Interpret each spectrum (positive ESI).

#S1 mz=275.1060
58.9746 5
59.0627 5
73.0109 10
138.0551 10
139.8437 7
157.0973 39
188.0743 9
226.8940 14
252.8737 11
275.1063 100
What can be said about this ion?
Fragments with one fitting formula: 157.0973 C7H13N2O2+, 138.0551 C7H8NO2+. No formula scored well. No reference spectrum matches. Eluted at 0.5 min.

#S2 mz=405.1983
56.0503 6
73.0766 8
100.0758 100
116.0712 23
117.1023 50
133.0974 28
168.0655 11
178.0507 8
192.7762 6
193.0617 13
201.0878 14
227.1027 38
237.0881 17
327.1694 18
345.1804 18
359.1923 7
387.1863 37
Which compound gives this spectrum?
Tentatively CC(=O)NCCCNC(=O)CC(O)(CC(=O)NCCCN(O)C(C)=O)C(=O)O (C16H28N4O8, [M+H]+). Eluted at 0.6 min.
Ranked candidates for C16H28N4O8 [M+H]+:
  51% CC(=O)NCCCNC(=O)CC(O)(CC(=O)NCCCN(O)C(C)=O)C(=O)O
  49% not listed
Peak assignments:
  56.0503 C3H6N+
  73.0766 C3H9N2+
  100.0758 C5H10NO+
  116.0712 C5H10NO2+
  117.1023 C5H13N2O+
  133.0974 C5H13N2O2+
  168.0655 C8H10NO3+
  178.0507 C9H8NO3+
  193.0617 C9H9N2O3+
  201.0878 C8H13N2O4+
  227.1027 C10H15N2O4+
  359.1923 C15H27N4O6+ (CH2O2 lost)

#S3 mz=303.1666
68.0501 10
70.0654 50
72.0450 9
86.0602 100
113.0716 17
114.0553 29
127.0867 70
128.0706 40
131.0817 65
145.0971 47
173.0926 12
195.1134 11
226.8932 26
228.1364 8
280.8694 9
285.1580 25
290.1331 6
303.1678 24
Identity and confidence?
Ion C12H23N4O5+, likely [M+H]+ of C12H22N4O5; structure open. Likely class: Carboxylic acids and derivatives. Eluted at 0.6 min.
Ranked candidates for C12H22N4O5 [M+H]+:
  23% CC(=O)N(O)CCCC(N)C(=O)NC1CCCN(O)C1=O (in silico)
  77% not listed
Peak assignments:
  68.0501 C4H6N+
  70.0654 C4H8N+
  72.0450 C3H6NO+
  86.0602 C4H8NO+
  113.0716 C5H9N2O+
  114.0553 C5H8NO2+
  127.0867 C6H11N2O+
  128.0706 C6H10NO2+
  131.0817 C5H11N2O2+
  145.0971 C6H13N2O2+
  173.0926 C7H13N2O3+
  195.1134 C10H15N2O2+
  303.1678 C12H23N4O5+ (precursor)

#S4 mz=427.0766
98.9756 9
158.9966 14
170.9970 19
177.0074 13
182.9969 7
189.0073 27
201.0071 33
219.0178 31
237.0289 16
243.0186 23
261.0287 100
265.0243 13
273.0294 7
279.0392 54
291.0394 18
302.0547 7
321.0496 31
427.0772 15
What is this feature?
Precursor loses C6H10O5 to 265.0243. Tentative formulas, best first: C16H21NaO10P+ 0.40. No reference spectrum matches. Eluted at 2.1 min.

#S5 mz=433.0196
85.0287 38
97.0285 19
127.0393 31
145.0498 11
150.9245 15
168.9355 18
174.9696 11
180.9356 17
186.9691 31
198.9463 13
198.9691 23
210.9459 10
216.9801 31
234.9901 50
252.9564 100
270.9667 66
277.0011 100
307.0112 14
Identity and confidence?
Precursor loses C6H10O5 to 270.9667, C6H12O6 to 252.9564. Fragments with one fitting formula: 145.0498 C6H9O4+, 127.0393 C6H7O3+, 97.0285 C5H5O2+, 85.0287 C4H5O2+. Tentative formulas, best first: C14H18KO11S+ 0.11. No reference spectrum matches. Eluted at 2.2 min.

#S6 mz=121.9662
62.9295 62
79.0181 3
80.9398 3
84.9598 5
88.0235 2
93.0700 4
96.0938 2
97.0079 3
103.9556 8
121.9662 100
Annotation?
Precursor loses H2O to 103.9556. No formula scored well. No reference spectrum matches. Eluted at 2.4 min.

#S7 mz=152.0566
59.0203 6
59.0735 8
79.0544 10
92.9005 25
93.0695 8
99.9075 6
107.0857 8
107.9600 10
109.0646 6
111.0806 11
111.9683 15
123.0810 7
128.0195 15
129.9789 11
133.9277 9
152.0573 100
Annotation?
Fragments with one fitting formula: 79.0544 C6H7+. No formula scored well. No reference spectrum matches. Eluted at 2.5 min.

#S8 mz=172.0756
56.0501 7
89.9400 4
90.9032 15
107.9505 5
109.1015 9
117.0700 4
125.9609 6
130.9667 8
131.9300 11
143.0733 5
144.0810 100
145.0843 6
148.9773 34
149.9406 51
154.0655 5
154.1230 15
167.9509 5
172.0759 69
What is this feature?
Tentative composition C11H10NO+. Eluted at 2.6 min.

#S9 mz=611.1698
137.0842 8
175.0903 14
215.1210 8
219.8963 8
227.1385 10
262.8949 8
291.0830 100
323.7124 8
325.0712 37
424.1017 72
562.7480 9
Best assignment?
Tentative formulas, best first: C30H31N2O10S+ 0.27. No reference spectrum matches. Eluted at 2.7 min.

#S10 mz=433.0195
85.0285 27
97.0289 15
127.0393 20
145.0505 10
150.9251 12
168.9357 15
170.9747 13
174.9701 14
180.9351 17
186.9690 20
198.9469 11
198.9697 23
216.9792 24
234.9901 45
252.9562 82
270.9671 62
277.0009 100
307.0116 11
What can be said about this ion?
Precursor loses C6H10O5 to 270.9671, C6H12O6 to 252.9562. Fragments with one fitting formula: 127.0393 C6H7O3+, 97.0289 C5H5O2+, 85.0285 C4H5O2+. No formula scored well. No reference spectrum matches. Eluted at 2.7 min.

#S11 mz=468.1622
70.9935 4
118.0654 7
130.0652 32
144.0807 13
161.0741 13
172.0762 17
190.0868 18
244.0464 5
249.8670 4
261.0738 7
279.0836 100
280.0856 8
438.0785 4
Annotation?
Fragments with one fitting formula: 144.0807 C10H10N+, 130.0652 C9H8N+, 118.0654 C8H8N+. Commonly read as 130.0652 (indole methylene), though other structures fit. No formula scored well. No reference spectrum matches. Eluted at 2.8 min.

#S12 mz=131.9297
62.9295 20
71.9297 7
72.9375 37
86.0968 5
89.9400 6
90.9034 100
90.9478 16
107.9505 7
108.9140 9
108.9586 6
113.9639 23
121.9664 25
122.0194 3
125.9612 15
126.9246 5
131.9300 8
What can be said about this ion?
Likely inorganic or metal-containing ion. Eluted at 3.0 min.

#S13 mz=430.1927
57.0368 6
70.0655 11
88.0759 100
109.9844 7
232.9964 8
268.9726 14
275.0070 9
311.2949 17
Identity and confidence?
Fragments with one fitting formula: 88.0759 C4H10NO+, 70.0655 C4H8N+. Tentative formulas, best first: C16H32NO12+ 0.29. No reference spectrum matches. Eluted at 3.1 min.

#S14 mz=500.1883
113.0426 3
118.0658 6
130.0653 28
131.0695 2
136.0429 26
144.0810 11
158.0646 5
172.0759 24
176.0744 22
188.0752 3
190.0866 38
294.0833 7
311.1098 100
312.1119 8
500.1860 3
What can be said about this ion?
Fragments with one fitting formula: 144.0810 C10H10N+, 130.0653 C9H8N+, 118.0658 C8H8N+. Commonly read as 130.0653 (indole methylene), though other structures fit. No formula scored well. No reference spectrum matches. Eluted at 3.1 min.

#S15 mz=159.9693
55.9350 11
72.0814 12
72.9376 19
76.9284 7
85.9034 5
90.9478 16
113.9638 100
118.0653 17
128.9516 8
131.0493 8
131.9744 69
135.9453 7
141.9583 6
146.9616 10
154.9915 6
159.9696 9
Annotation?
Likely inorganic or metal-containing ion. Eluted at 3.2 min.

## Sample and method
Mass spectrometer: Q Exactive
Run details: treatment: iron added; run type: standard
Dataset: Cheese culture extracts 20190516
Keywords: cheese, bacteria, siderophore
